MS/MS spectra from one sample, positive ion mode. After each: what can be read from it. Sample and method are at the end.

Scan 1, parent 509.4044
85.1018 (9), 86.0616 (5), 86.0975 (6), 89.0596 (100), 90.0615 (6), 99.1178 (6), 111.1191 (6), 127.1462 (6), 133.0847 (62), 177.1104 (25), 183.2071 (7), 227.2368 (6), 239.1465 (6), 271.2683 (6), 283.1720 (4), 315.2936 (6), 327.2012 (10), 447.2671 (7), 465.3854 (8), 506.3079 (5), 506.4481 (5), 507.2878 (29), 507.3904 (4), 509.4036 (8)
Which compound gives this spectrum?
Likely formula C27H56O8 ([M+H]+, ion C27H57O8+). A better scan would help confirm this. RT = 299 s.
Peak assignments: 85.1018 = C6H13+; 227.2368 = C15H31O+; 327.2012 = C14H31O8+; 509.4036 = C27H57O8+ precursor
Ranked candidates for C27H56O8 [M+H]+: CCCCCCCCCCCCCOCCOCCOCCOCCOCCOCCOCCO (22%); CC(C)CCCCCCCCCCOCCOCCOCCOCCOCCOCCOCCO (9%); other (69%)

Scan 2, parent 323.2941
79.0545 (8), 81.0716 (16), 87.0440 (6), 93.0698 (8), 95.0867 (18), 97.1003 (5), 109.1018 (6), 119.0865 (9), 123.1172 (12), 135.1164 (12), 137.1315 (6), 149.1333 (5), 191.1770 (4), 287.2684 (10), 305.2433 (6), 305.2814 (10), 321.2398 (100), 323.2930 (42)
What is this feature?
Ion formula C21H39O2+; adduct and structure open. A better scan would help confirm this. RT = 306 s

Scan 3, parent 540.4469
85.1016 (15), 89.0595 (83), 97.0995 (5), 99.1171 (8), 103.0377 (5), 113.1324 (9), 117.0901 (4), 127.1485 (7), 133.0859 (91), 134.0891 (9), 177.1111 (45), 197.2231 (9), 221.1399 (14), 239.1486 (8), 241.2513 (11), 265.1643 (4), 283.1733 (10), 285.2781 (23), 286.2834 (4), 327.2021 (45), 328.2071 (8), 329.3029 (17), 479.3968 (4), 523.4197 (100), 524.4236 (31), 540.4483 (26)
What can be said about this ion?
[M+NH4]+ of C28H58O8; a weak lead is CCCCCCCCCCCCCCOCCOCCOCCOCCOCCOCCOCCO or something close to it. Likely class: Organooxygen compounds. RT = 318 s.
Peak assignments: 85.1016 = C6H13+; 99.1171 = C7H15+; 113.1324 = C8H17+; 117.0901 = C6H13O2+; 127.1485 = C9H19+; 239.1486 = C10H23O6+; 241.2513 = C16H33O+; 265.1643 = C12H25O6+; 283.1733 = C12H27O7+; 285.2781 = C18H37O2+; 327.2021 = C14H31O8+; 523.4197 = C28H59O8+ (loss of NH3); 540.4483 = C28H62NO8+ precursor
Ranked candidates for C28H58O8 [M+NH4]+: CCCCCCCCCCCCCCOCCOCCOCCOCCOCCOCCOCCO (51%); other (49%)

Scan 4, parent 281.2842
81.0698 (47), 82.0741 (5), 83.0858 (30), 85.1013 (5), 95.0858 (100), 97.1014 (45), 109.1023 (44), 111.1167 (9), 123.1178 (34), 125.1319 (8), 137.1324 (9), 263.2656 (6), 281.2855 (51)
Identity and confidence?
Tentative formulas, best first: C19H37O+ (score 0.74, explains 59%). Under C19H37O+: main product ions: 137.1324 C10H17+, 125.1319 C9H17+, 111.1167 C8H15+, 97.1014 C7H13+, 95.0858 C7H11+, 85.1013 C6H13+, 83.0858 C6H11+, 81.0698 C6H9+. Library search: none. RT = 325 s

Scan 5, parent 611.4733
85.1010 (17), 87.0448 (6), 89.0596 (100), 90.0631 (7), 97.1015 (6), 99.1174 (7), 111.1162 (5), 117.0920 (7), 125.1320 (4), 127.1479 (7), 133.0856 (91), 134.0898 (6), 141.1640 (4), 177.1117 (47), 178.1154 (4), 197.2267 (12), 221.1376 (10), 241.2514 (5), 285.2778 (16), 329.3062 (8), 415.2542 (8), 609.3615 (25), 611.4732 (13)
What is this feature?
[M+H]+ of C32H66O10; a weak lead is CCCCCCCCCCCCCCOCCOCCOCCOCCOCCOCCOCCOCCOCCO or something close to it. Likely class: Organooxygen compounds. RT = 311 s.
Peak assignments: 85.1010 = C6H13+; 87.0448 = C4H7O2+; 89.0596 = C4H9O2+; 97.1015 = C7H13+; 99.1174 = C7H15+; 111.1162 = C8H15+; 125.1320 = C9H17+; 127.1479 = C9H19+; 133.0856 = C6H13O3+; 141.1640 = C10H21+; 177.1117 = C8H17O4+; 197.2267 = C14H29+; 221.1376 = C10H21O5+; 241.2514 = C16H33O+; 285.2778 = C18H37O2+; 329.3062 = C20H41O3+; 415.2542 = C18H39O10+; 611.4732 = C32H67O10+ precursor
Ranked candidates for C32H66O10 [M+H]+: CCCCCCCCCCCCCCOCCOCCOCCOCCOCCOCCOCCOCCOCCO (40%); other (60%)

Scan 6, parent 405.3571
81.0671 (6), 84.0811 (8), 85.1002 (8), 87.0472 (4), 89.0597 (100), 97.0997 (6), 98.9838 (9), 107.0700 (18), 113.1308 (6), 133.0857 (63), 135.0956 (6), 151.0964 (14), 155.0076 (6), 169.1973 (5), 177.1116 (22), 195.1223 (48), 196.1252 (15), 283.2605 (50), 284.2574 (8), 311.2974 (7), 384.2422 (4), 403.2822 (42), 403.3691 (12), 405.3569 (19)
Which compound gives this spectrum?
[M+H]+ of C23H48O5; a weak lead is 2-[2-[2-(2-pentadecoxyethoxy)ethoxy]ethoxy]ethanol, CCCCCCCCCCCCCCCOCCOCCOCCOCCO or something close to it. Likely class: Organooxygen compounds. RT = 359 s.
Peak assignments: 85.1002 = C6H13+; 107.0700 = C4H11O3+; 151.0964 = C6H15O4+; 195.1223 = C8H19O5+; 405.3569 = C23H49O5+ precursor
Ranked candidates for C23H48O5 [M+H]+: 2-[2-[2-(2-pentadecoxyethoxy)ethoxy]ethoxy]ethanol, CCCCCCCCCCCCCCCOCCOCCOCCOCCO (51%); other (49%)

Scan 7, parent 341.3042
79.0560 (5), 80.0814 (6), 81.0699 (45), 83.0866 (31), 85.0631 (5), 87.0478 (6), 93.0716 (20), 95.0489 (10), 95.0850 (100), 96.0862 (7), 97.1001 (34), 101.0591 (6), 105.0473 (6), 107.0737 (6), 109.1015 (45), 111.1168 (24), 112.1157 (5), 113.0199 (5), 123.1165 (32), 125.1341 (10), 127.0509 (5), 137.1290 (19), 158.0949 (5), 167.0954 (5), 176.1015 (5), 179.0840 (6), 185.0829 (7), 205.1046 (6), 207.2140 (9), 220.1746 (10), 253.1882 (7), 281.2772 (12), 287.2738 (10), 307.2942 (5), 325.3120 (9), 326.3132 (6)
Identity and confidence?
Best ion formula, uncertain: C21H41O3+. Possibly formed in the source. RT = 353 s.
Peak assignments: 81.0699 = C6H9+; 95.0489 = C6H7O+; 95.0850 = C7H11+; 97.1001 = C7H13+; 101.0591 = C5H9O2+; 109.1015 = C8H13+; 111.1168 = C8H15+; 123.1165 = C9H15+; 287.2738 = C21H35+ (loss of 3 H2O)

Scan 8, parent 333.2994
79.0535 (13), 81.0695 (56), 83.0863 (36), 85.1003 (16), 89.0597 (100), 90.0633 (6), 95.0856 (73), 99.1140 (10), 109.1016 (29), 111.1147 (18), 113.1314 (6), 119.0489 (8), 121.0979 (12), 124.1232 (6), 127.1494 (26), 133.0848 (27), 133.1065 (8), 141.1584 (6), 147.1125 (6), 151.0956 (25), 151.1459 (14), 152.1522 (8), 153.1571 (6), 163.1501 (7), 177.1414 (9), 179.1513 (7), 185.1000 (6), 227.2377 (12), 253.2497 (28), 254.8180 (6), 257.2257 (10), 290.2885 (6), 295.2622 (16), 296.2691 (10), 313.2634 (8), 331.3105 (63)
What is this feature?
Best ion formula, uncertain: C19H41O4+. RT = 318 s.
Peak assignments: 79.0535 = C6H7+; 81.0695 = C6H9+; 83.0863 = C6H11+; 85.1003 = C6H13+; 95.0856 = C7H11+; 109.1016 = C8H13+; 113.1314 = C8H17+; 151.0956 = C6H15O4+; 227.2377 = C15H31O+
Ranked candidates for C19H40O4 [M+H]+: 2-[2-(2-tridecoxyethoxy)ethoxy]ethanol, CCCCCCCCCCCCCOCCOCCOCCO (38%); 1-(methoxymethoxy)heptadecane-2,4-diol, CCCCCCCCCCCCCC(O)CC(O)COCOC (9%); other (53%)

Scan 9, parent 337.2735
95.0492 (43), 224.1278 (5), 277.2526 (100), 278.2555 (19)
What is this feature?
Likely formula C21H36O3 ([M+H]+, ion C21H37O3+). RT = 350 s.
Peak assignments: 95.0492 = C6H7O+; 277.2526 = C19H33O+ (loss of C2H4O2)
Ranked candidates for C21H36O3 [M+H]+: CCCCCCCCCCCCCCc1ccc(CC(=O)OC)o1 (in silico) (20%); [(16E)-4-oxononadeca-16,18-dienyl] acetate, C=CC=CCCCCCCCCCCCC(=O)CCCOC(C)=O (5%); other (75%)

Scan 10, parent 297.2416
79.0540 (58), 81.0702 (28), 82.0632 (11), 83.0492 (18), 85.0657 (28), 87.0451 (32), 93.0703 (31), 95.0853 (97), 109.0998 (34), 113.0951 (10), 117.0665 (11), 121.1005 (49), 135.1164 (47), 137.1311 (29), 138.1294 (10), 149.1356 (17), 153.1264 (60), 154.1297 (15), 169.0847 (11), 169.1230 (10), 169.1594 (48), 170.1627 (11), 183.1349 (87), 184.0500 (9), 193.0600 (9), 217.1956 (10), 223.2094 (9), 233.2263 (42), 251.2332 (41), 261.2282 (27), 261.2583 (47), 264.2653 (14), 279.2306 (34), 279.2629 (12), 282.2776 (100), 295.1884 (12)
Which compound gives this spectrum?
Ion formula C18H33O3+; adduct and structure open. RT = 290 s

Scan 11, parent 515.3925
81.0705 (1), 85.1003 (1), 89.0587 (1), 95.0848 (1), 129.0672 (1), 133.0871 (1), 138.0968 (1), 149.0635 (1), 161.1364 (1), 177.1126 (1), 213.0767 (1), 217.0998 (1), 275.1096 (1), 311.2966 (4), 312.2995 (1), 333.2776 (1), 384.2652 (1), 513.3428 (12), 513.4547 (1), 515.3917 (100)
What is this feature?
Ion formula C27H56NaO7+; adduct and structure open. Another ion of the same compound would help confirm this. RT = 347 s

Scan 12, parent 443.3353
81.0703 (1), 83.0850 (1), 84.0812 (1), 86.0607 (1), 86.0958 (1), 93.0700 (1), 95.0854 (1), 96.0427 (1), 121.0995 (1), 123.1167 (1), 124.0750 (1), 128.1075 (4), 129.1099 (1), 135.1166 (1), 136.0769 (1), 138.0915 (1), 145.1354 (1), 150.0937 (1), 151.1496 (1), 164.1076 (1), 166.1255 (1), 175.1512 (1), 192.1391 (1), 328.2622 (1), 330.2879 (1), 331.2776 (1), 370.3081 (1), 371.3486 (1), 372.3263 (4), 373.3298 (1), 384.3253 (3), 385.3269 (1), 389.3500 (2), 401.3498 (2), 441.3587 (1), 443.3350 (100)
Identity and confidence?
Small ions: 164.1076 C10H14NO+, 138.0915 C8H12NO+, 135.1166 C10H15+, 128.1075 C7H14NO+, 123.1167 C9H15+, 95.0854 C7H11+, 93.0700 C7H9+, 86.0958 C5H12N+, 86.0607 C4H8NO+, 84.0812 C5H10N+, 83.0850 C6H11+, 81.0703 C6H9+. Formula: undetermined. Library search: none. RT = 307 s

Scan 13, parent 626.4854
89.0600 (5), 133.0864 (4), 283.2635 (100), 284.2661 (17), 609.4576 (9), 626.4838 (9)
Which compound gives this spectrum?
[M+NH4]+ of C32H64O10; a weak lead is CCCCCCCCCCCCCCCC(=O)OCCOCCOCCOCCOCCOCCOCCOCCO or something close to it. Likely class: Fatty Acyls. RT = 337 s.
Peak assignments: 89.0600 = C4H9O2+; 133.0864 = C6H13O3+; 283.2635 = C18H35O2+; 609.4576 = C32H65O10+ (loss of NH3); 626.4838 = C32H68NO10+ precursor
Ranked candidates for C32H64O10 [M+NH4]+: CCCCCCCCCCCCCCCC(=O)OCCOCCOCCOCCOCCOCCOCCOCCO (69%); other (31%)

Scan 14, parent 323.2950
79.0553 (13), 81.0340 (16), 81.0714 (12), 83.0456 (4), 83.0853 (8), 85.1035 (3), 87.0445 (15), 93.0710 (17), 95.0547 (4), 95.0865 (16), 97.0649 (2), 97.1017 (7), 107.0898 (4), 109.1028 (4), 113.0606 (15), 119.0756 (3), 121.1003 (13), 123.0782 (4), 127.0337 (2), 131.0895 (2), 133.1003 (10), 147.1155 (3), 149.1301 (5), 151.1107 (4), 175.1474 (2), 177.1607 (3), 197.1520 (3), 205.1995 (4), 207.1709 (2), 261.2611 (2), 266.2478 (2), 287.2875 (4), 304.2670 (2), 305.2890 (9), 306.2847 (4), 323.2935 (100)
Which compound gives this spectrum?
Ion formula C21H39O2+; adduct and structure open. A better scan would help confirm this. RT = 344 s

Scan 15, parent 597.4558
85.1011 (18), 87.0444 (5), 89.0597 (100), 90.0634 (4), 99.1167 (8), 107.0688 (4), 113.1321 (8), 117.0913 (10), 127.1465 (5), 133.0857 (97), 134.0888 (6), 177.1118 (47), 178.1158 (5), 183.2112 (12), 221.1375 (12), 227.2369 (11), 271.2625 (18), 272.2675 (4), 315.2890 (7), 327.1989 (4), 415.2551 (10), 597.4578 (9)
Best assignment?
Likely formula C31H64O10 ([M+H]+, ion C31H65O10+). Likely class: Organooxygen compounds. RT = 291 s.
Peak assignments: 85.1011 = C6H13+; 87.0444 = C4H7O2+; 89.0597 = C4H9O2+; 99.1167 = C7H15+; 113.1321 = C8H17+; 117.0913 = C6H13O2+; 133.0857 = C6H13O3+; 177.1118 = C8H17O4+; 183.2112 = C13H27+; 221.1375 = C10H21O5+; 227.2369 = C15H31O+; 271.2625 = C17H35O2+; 315.2890 = C19H39O3+; 415.2551 = C18H39O10+; 597.4578 = C31H65O10+ precursor
Ranked candidates for C31H64O10 [M+H]+: CCCCCCCCCCCCCOCCOCCOCCOCCOCCOCCOCCOCCOCCO (35%); CCCCCCCCCCC(C)COCCOCCOCCOCCOCCOCCOCCOCCOCCO (4%); CC(C)CCCCCCCCCCOCCOCCOCCOCCOCCOCCOCCOCCOCCO (4%); CCCCCCCC(CCCCC)OCCOCCOCCOCCOCCOCCOCCOCCOCCO (3%); other (54%)

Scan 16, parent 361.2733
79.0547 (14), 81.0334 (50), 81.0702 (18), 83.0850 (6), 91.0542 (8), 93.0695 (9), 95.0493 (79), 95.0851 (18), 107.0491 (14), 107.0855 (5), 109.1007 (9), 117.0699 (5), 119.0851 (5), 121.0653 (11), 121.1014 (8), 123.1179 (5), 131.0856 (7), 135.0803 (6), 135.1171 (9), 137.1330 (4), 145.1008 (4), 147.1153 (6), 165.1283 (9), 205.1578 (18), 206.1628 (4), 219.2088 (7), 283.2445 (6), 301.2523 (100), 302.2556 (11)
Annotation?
Best ion formula, uncertain: C23H37O3+. RT = 330 s.
Peak assignments: 79.0547 = C6H7+; 81.0334 = C5H5O+; 81.0702 = C6H9+; 83.0850 = C6H11+; 91.0542 = C7H7+; 93.0695 = C7H9+; 95.0493 = C6H7O+; 95.0851 = C7H11+; 107.0491 = C7H7O+; 107.0855 = C8H11+; 109.1007 = C8H13+; 117.0699 = C9H9+; 119.0851 = C9H11+; 121.0653 = C8H9O+; 121.1014 = C9H13+; 131.0856 = C10H11+; 135.0803 = C9H11O+; 135.1171 = C10H15+; 137.1330 = C10H17+; 145.1008 = C11H13+; 205.1578 = C14H21O+; 301.2523 = C21H33O+ (loss of C2H4O2)

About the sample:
Organism or sample type: Homo sapiens
MS platform: maXis
Material: feces (swab extract)
Extract: 90% ethanol
Method: RP C18 LC-MS/MS positive, maXis qTOF
Project: AMG 500 antibiotics 09222016
